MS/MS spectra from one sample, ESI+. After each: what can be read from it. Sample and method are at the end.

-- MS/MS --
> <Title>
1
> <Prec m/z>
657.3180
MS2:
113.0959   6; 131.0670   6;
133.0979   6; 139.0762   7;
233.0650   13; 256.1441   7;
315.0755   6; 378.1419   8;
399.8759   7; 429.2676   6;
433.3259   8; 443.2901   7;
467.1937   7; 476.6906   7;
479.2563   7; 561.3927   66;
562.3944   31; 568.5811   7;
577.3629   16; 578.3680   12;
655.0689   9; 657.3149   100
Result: Mass differences fit SO3 to 577.3629. No confident formula. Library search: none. Eluted at 6.4 min.

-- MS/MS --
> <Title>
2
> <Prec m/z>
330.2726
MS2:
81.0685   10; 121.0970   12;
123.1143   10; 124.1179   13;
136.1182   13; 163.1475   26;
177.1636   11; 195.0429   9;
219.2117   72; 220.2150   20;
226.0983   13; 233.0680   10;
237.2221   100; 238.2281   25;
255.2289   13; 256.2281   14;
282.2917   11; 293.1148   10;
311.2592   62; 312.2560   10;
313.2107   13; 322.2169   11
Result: C19H37O4+; most likely C19H36O4 as [M+H]+. No structure assigned. What was isolated is the M+1 isotope of that ion. Eluted at 6.7 min.

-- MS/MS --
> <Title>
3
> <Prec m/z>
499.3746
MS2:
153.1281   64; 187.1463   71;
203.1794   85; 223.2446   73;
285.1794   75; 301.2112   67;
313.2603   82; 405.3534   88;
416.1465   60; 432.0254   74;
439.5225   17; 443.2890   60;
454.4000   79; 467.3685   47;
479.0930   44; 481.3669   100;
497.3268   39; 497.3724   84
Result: Mass differences fit H2O to 481.3669. Candidate ion formulas, none certain: C27H51N2O6+, score 0.40. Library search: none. Eluted at 7.6 min.

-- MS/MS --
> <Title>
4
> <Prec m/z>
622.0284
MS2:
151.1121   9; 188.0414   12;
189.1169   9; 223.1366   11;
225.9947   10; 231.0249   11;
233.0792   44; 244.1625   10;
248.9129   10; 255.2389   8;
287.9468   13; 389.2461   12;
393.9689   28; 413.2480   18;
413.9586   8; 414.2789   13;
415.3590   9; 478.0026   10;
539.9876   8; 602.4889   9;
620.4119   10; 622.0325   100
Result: No confident formula. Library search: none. Eluted at 8.3 min.

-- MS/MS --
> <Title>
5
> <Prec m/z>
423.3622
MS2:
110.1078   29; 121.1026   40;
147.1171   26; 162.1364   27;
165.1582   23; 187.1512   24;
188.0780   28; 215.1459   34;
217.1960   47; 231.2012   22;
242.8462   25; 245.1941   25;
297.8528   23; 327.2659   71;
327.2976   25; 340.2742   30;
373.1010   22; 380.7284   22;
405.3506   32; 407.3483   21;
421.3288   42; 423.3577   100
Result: Ion formula probably C30H47O+. Much of the strong signal is not assigned to this ion. Eluted at 8.4 min.

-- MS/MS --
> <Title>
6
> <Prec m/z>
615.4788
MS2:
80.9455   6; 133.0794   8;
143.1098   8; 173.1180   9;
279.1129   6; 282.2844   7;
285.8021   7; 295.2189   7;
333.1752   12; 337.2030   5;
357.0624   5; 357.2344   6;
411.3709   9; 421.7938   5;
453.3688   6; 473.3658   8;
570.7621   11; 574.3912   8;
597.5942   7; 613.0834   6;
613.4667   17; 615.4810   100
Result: Ion formula probably C30H67N2O10+. This ion alone may not settle the call. Eluted at 8.6 min.

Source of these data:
Organism or sample type: Homo sapiens
MS platform: maXis
Preparation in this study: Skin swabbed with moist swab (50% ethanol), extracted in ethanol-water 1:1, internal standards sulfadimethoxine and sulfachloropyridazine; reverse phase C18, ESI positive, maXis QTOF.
Clinical group: healthy
Material: facial skin swab
Extract: ethanol-water 1:1
Method: C18 reverse phase, ESI positive, maXis
Dataset: Shiseido skin samples
